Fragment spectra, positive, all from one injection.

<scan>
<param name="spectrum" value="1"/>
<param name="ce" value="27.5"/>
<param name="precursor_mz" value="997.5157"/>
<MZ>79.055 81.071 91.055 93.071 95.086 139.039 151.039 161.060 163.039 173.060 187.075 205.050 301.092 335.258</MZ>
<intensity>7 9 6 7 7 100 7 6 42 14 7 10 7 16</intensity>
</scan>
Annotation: Fragments with one fitting formula: 139.039 C7H7O3+, 95.086 C7H11+, 93.071 C7H9+, 91.055 C7H7+, 79.055 C6H7+. No formula scored well. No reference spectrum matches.

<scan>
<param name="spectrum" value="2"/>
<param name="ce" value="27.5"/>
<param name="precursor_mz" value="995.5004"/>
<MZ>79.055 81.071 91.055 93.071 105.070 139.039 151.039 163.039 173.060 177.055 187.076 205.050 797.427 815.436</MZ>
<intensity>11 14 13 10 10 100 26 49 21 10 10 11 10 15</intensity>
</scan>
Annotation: Losses from the precursor: C6H12O6 to 815.436. Fragments with one fitting formula: 139.039 C7H7O3+, 105.070 C8H9+, 93.071 C7H9+, 91.055 C7H7+. No formula scored well. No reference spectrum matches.

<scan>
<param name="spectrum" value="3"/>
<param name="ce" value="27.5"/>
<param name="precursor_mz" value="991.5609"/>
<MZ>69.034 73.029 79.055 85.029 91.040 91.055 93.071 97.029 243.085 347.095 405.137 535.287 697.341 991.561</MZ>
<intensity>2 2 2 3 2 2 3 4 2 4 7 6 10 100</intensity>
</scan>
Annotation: Best ion formula, uncertain: C51H84NaO17+. Estimated probability 0.56.
Annotated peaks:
69.034 = C4H5O+
73.029 = C3H5O2+
79.055 = C6H7+
85.029 = C4H5O2+
91.040 = C3H7O3+
91.055 = C7H7+
93.071 = C7H9+
97.029 = C5H5O2+
243.085 = C9H16NaO6+
347.095 = C12H20NaO10+
405.137 = C15H26NaO11+
697.341 = C33H54NaO14+
991.561 = precursor

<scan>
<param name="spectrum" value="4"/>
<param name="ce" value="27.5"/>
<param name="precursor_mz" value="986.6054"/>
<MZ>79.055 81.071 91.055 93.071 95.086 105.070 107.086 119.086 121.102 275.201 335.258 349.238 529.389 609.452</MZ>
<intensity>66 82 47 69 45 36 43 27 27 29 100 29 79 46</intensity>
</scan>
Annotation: Fragments with one fitting formula: 121.102 C9H13+, 119.086 C9H11+, 107.086 C8H11+, 105.070 C8H9+, 95.086 C7H11+, 93.071 C7H9+, 91.055 C7H7+. No formula scored well. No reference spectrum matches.

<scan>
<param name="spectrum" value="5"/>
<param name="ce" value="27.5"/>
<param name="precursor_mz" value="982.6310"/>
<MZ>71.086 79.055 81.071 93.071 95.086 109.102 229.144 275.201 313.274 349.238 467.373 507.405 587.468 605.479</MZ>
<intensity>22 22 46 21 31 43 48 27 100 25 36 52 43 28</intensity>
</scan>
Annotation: Fragments with one fitting formula: 109.102 C8H13+, 95.086 C7H11+. No formula scored well. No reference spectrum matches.

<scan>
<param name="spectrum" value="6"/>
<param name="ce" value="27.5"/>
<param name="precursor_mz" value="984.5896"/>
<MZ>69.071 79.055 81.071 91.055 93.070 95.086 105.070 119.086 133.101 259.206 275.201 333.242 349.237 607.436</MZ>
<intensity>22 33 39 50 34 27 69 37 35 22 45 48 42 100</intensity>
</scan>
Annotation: Fragments with one fitting formula: 133.101 C10H13+, 119.086 C9H11+, 105.070 C8H9+, 95.086 C7H11+, 93.070 C7H9+, 91.055 C7H7+. No formula scored well. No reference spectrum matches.

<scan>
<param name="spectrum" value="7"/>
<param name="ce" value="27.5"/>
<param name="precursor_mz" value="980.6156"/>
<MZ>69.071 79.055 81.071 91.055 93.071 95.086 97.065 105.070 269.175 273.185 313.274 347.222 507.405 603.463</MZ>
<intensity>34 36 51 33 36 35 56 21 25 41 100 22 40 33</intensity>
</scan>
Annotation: Fragments with one fitting formula: 105.070 C8H9+, 97.065 C6H9O+, 95.086 C7H11+, 93.071 C7H9+, 91.055 C7H7+. No formula scored well. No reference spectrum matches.

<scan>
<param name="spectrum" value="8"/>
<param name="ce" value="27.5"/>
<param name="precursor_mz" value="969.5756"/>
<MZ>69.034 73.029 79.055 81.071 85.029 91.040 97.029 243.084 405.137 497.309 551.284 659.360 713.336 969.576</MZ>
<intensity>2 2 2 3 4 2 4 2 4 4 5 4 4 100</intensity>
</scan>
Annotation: C49H86NaO17+; most likely C49H86O17 as [M+Na]+. No structure assigned. Estimated probability 0.77.
Annotated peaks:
69.034 = C4H5O+
73.029 = C3H5O2+
79.055 = C6H7+
81.071 = C6H9+
85.029 = C4H5O2+
91.040 = C3H7O3+
97.029 = C5H5O2+
243.084 = C9H16NaO6+
405.137 = C15H26NaO11+
497.309 = C25H46NaO8+
551.284 = C27H44NaO10+
713.336 = C33H54NaO15+
969.576 = precursor

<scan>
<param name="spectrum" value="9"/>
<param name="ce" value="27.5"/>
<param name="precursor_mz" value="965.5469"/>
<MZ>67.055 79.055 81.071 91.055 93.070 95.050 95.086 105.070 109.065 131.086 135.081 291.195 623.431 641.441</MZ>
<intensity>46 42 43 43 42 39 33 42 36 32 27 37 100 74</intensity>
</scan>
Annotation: C51H81O17+; most likely C51H80O17 as [M+H]+. No structure assigned. Estimated probability 0.73.
Annotated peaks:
67.055 = C5H7+
79.055 = C6H7+
81.071 = C6H9+
91.055 = C7H7+
93.070 = C7H9+
95.050 = C6H7O+
95.086 = C7H11+
105.070 = C8H9+
109.065 = C7H9O+
131.086 = C10H11+
135.081 = C9H11O+
291.195 = C18H27O3+
623.431 = C39H59O6+
641.441 = C39H61O7+
Chance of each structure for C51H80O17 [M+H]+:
arabidopside D, CCC=CCC1C(=O)C=CC1CCCCCCCC(=O)OCC(COC1OC(COC2OC(CO)C(O)C(O)C2O)C(O)C(O)C1O)OC(=O)CCCCCCCC1C=CC(=O)C1CC=CCC (0.22)
other (0.78)

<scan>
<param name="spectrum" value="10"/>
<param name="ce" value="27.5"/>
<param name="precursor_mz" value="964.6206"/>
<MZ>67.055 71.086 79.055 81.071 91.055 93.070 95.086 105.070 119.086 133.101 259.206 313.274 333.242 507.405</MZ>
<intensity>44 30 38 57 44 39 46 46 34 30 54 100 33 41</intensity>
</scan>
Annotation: Fragments with one fitting formula: 133.101 C10H13+, 119.086 C9H11+, 105.070 C8H9+, 95.086 C7H11+, 93.070 C7H9+, 91.055 C7H7+. No formula scored well. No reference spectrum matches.

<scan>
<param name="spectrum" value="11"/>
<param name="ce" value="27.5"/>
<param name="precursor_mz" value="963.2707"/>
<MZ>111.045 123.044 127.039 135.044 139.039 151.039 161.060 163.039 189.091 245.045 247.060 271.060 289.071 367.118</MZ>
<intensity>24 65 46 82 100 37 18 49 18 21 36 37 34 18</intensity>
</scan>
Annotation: Fragments with one fitting formula: 139.039 C7H7O3+, 127.039 C6H7O3+, 123.044 C7H7O2+, 111.045 C6H7O2+. No formula scored well. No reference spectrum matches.

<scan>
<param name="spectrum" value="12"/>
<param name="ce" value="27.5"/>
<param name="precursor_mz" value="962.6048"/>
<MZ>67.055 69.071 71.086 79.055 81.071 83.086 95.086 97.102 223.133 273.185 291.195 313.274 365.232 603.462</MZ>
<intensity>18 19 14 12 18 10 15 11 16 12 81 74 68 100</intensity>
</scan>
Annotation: Best ion formula, uncertain: C49H88NO17+. Estimated probability 0.56.
Annotated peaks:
67.055 = C5H7+
69.071 = C5H9+
71.086 = C5H11+
79.055 = C6H7+
81.071 = C6H9+
83.086 = C6H11+
95.086 = C7H11+
97.102 = C7H13+
223.133 = C13H19O3+
273.185 = C18H25O2+
291.195 = C18H27O3+
313.274 = C19H37O3+
365.232 = C21H33O5+
603.462 = C37H63O6+

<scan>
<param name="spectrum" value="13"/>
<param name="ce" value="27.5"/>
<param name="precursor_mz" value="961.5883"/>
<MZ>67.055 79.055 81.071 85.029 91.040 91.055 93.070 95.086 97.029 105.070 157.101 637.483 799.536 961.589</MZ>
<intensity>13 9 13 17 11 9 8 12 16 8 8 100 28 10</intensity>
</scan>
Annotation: Losses from the precursor: C6H10O5 to 799.536, C12H20O10 to 637.483. Fragments with one fitting formula: 157.101 C12H13+, 105.070 C8H9+, 97.029 C5H5O2+, 95.086 C7H11+, 93.070 C7H9+, 91.055 C7H7+, 91.040 C3H7O3+. No formula scored well. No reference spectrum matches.

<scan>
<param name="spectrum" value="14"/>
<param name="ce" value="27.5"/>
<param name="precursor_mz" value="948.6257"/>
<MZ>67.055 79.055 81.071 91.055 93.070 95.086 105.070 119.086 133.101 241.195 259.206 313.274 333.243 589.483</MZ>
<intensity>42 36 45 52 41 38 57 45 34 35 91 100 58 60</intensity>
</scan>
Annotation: Fragments with one fitting formula: 133.101 C10H13+, 119.086 C9H11+, 105.070 C8H9+, 95.086 C7H11+, 93.070 C7H9+, 91.055 C7H7+. No formula scored well. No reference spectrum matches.

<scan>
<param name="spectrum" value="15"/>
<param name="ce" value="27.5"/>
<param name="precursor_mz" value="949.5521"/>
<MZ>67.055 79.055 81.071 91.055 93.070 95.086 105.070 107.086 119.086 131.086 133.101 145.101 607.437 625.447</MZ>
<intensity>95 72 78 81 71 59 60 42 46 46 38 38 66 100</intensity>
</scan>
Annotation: Losses from the precursor: C12H20O10 to 625.447. Fragments with one fitting formula: 145.101 C11H13+, 133.101 C10H13+, 131.086 C10H11+, 119.086 C9H11+, 107.086 C8H11+, 105.070 C8H9+, 95.086 C7H11+, 93.070 C7H9+, 91.055 C7H7+. No formula scored well. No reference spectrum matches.

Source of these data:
Species named by the depositors: Saraca dives
MS platform: Q Exactive
Study: Reference metabolome of Saraca dives, several tissues, redundant spectra removed
